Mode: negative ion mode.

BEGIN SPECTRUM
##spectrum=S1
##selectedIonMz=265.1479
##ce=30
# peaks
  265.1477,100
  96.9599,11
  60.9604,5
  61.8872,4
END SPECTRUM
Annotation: Ion formula probably C12H25O4S-. Class: Organic sulfuric acids and derivatives. RT 0.7 min.
Peak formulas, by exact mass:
96.9599 HO4S- loss of C12H24
265.1477 precursor
Chance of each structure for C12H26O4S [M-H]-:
0.26 Dodecyl sulfate, CCCCCCCCCCCCOS(=O)(=O)O
0.74 not listed

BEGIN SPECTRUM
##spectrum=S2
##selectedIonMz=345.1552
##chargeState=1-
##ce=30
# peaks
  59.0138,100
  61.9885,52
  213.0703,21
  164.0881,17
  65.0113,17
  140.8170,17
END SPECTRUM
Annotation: Ion formula probably C16H25O8-. Some main peaks are unassigned, so the spectrum may be mixed. The spectrum may be mixed. RT 0.7 min.

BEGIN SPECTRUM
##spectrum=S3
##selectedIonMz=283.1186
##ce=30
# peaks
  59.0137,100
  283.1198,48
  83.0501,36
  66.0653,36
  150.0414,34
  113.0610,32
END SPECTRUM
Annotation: Ion formula probably C14H19O6-. The spectrum may be mixed. RT 0.7 min.
Peak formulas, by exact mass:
59.0137 C2H3O2-
83.0501 C5H7O-
113.0610 C6H9O2- loss of C8H10O4
283.1198 precursor

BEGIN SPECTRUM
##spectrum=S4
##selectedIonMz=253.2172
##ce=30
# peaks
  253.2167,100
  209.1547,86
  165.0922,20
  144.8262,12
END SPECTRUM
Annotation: C16H29O2-; most likely C16H30O2 as [M-H]-. No structure assigned. The spectrum may be mixed. RT 0.7 min.
Peak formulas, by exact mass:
209.1547 C13H21O2- loss of C3H8
253.2167 precursor

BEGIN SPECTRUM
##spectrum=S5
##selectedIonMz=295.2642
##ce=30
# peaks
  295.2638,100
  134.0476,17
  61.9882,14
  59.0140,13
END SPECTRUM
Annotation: Ion formula probably C19H35O2-. A better scan would help confirm this. The spectrum may be mixed. RT 0.7 min.

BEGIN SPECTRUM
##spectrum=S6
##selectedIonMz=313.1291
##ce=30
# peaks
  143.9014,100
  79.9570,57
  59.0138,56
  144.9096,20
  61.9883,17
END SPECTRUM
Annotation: Ion formula probably C15H21O7-. A better scan would help confirm this. Some main peaks are unassigned, so the spectrum may be mixed. The spectrum may be mixed. RT 0.7 min.

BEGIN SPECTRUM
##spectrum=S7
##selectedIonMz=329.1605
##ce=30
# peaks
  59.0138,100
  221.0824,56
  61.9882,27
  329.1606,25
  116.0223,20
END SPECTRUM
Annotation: Ion formula probably C16H25O7-. A better scan would help confirm this. The spectrum may be mixed. RT 0.7 min.

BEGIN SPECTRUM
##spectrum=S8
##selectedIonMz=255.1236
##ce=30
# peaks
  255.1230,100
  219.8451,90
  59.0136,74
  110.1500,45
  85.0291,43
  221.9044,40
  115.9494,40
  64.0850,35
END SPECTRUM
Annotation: Ion formula probably C13H19O5-. The spectrum may be mixed. RT 0.7 min.

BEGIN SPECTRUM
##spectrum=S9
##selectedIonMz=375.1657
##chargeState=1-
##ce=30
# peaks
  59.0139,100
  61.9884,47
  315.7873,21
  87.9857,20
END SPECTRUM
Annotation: Ion formula probably C17H27O9-. The spectrum may be mixed. RT 0.7 min.
Peak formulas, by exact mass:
59.0139 C2H3O2-

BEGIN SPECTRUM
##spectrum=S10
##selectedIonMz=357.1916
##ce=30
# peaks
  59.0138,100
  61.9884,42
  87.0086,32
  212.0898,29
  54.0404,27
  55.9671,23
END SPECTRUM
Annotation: Ion formula probably C18H29O7-. The spectrum may be mixed. RT 0.7 min.
Peak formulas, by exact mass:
59.0138 C2H3O2-
87.0086 C3H3O3-

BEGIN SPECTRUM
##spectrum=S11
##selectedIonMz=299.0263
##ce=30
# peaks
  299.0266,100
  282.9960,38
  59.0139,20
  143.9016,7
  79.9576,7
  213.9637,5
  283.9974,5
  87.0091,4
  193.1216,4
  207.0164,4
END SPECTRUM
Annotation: Ranked ion formulas (unconfirmed): C9H7N4O8- (55% of fragment height). Top candidate: [M-H]- of C9H8N4O8. If C9H7N4O8-: fragment formulas: 87.0091 C3H3O3-, 59.0139 C2H3O2-. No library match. The spectrum may be mixed. RT 0.7 min.

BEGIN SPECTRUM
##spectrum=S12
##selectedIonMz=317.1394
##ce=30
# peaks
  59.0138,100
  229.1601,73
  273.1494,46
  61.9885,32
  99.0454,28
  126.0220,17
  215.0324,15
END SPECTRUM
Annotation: Ion formula probably C18H21O5-. The spectrum may be mixed. RT 0.7 min.
Peak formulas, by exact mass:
59.0138 C2H3O2-
99.0454 C5H7O2-
229.1601 C16H21O- loss of C2O4
273.1494 C17H21O3- loss of CO2

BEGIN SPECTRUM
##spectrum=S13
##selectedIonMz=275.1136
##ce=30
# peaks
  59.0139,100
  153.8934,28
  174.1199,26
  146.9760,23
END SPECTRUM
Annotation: Ion formula probably C12H19O7-. The spectrum may be mixed. RT 0.7 min.
Peak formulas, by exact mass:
59.0139 C2H3O2-

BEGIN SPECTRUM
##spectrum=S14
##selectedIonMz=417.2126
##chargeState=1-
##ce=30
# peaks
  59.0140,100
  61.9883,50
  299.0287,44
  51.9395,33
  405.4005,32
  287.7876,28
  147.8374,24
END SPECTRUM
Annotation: Ion formula probably C20H33O9-. A better scan would help confirm this. Some main peaks are unassigned, so the spectrum may be mixed. The spectrum may be mixed. RT 0.7 min.

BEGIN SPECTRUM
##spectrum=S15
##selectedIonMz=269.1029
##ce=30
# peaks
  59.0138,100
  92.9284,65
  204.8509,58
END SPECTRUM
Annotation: Ion formula probably C13H17O6-. The spectrum may be mixed. RT 0.7 min.

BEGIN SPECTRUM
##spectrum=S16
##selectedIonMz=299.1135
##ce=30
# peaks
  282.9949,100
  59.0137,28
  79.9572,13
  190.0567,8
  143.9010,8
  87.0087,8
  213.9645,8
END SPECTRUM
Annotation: The ion is C14H19O7-. Another ion of the same compound would help confirm this. The spectrum may be mixed. RT 0.7 min.

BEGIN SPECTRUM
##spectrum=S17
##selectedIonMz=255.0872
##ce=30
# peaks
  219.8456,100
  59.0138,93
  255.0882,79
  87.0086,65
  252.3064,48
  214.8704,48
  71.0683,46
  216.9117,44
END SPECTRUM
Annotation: Ion formula probably C12H15O6-. The spectrum may be mixed. RT 0.7 min.

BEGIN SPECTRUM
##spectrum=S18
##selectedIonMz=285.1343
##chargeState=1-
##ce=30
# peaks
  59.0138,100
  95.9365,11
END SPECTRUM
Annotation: The ion is C14H21O6-. A better scan would help confirm this. The spectrum may be mixed. RT 0.7 min.
Peak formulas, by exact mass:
59.0138 C2H3O2-

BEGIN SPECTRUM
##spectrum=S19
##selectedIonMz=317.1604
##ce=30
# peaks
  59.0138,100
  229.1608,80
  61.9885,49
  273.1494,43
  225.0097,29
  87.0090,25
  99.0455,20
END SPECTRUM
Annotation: The ion is C15H25O7-. A better scan would help confirm this. Some main peaks are unassigned, so the spectrum may be mixed. The spectrum may be mixed. RT 0.7 min.

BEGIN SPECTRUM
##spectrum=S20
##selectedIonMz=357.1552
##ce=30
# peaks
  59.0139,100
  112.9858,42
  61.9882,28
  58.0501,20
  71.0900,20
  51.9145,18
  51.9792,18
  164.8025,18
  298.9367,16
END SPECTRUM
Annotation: The ion is C17H25O8-. A better scan would help confirm this. Some main peaks are unassigned, so the spectrum may be mixed. The spectrum may be mixed. RT 0.7 min.

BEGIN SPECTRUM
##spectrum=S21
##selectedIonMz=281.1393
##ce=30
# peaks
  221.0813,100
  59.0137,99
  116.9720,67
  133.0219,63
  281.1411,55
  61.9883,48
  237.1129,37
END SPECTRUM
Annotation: Ion formula probably C15H21O5-. The spectrum may be mixed. RT 0.7 min.
Peak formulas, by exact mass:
59.0137 C2H3O2-
221.0813 C12H13O4- loss of C3H8O
237.1129 C13H17O4- loss of C2H4O
281.1411 precursor

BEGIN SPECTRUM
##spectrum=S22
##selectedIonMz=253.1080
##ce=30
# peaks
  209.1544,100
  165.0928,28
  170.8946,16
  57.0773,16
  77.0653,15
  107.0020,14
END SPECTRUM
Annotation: Ion formula probably C13H17O5-. Another ion of the same compound would help confirm this. The spectrum may be mixed. RT 0.7 min.

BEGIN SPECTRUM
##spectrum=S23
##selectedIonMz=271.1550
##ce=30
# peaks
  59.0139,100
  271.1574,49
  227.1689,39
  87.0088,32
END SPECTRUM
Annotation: C14H23O5-; most likely C14H24O5 as [M-H]-. No structure assigned. The spectrum may be mixed. RT 0.7 min.
Peak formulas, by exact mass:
59.0139 C2H3O2-
87.0088 C3H3O3- loss of C11H20O2
271.1574 precursor

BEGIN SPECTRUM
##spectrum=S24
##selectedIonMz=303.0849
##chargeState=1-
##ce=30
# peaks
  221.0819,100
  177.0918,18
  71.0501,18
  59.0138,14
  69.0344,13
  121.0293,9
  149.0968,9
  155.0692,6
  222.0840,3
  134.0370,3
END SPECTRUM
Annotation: No confident formula. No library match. RT 0.7 min.

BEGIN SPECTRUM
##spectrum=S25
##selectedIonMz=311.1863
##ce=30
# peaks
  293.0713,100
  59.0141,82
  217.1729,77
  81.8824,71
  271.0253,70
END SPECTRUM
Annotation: Ion formula probably C17H27O5-. Another ion of the same compound would help confirm this. The spectrum may be mixed. RT 0.7 min.

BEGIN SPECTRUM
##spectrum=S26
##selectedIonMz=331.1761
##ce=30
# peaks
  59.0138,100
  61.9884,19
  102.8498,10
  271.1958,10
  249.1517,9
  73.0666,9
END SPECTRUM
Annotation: Ion formula probably C16H27O7-. The spectrum may be mixed. RT 0.7 min.
Peak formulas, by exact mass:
59.0138 C2H3O2-
73.0666 C4H9O-

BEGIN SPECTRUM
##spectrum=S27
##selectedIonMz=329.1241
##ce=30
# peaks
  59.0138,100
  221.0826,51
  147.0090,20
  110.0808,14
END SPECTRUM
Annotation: Ion formula probably C15H21O8-. The spectrum may be mixed. RT 0.7 min.
Peak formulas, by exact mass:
59.0138 C2H3O2-
221.0826 C12H13O4- loss of C3H8O4

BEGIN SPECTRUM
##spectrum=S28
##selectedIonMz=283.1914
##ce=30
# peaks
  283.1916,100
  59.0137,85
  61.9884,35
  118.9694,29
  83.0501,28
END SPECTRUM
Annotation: Ion formula probably C16H27O4-. The spectrum may be mixed. RT 0.7 min.
Peak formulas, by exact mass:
59.0137 C2H3O2-
83.0501 C5H7O-
283.1916 precursor

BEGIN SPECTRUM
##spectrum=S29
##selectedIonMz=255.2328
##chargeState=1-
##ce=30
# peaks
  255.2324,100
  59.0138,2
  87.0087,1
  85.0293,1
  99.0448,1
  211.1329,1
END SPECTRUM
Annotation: C16H31O2-; most likely C16H32O2 as [M-H]-. No structure assigned. RT 0.7 min.
Peak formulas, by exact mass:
59.0138 C2H3O2- loss of C14H28
85.0293 C4H5O2- loss of C12H26
99.0448 C5H7O2- loss of C11H24
255.2324 precursor

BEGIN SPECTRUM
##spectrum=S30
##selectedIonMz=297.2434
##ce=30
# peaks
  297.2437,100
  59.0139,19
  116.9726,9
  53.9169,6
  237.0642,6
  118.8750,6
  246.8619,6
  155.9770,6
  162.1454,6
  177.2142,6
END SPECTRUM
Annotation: Ion formula probably C18H33O3-. The spectrum may be mixed. RT 0.7 min.

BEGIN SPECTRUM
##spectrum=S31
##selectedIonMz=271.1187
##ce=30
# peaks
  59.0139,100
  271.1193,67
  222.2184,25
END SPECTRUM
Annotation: The ion is C13H19O6-. A better scan would help confirm this. The spectrum may be mixed. RT 0.7 min.
Peak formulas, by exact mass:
59.0139 C2H3O2-
271.1193 precursor

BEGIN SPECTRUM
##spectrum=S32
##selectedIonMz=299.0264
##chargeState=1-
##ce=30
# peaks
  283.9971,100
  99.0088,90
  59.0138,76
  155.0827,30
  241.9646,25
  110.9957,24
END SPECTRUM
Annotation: No confident formula. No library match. RT 0.7 min.

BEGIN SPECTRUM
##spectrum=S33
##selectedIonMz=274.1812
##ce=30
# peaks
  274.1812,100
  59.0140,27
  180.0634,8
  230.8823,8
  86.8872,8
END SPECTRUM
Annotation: Ion formula probably C17H24NO2-. The spectrum may be mixed. RT 0.7 min.
Peak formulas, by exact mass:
59.0140 C2H3O2-
274.1812 precursor

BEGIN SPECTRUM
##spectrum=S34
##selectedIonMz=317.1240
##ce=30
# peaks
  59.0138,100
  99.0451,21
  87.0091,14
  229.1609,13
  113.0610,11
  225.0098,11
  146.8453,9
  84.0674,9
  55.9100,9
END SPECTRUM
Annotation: Ion formula probably C14H21O8-. The spectrum may be mixed. RT 0.7 min.
Peak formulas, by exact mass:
59.0138 C2H3O2-
87.0091 C3H3O3-
99.0451 C5H7O2-
113.0610 C6H9O2-

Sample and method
Species: Caenorhabditis elegans
Acquired on: Thermo Orbitrap ID-X Tribrid
Sample: medium: NGM plates with OP50, 51 mM NaCl; time: day 1 adult; method: negative mode lipidomics, C18; genotype: osm-8(dr170) mutant; material: whole worms (day 1 adults); chromatography: Reversed phase; Thermo Accucore Vanquish C18+ UHPLC (100 x 2.1mm, 1.5um)
Project: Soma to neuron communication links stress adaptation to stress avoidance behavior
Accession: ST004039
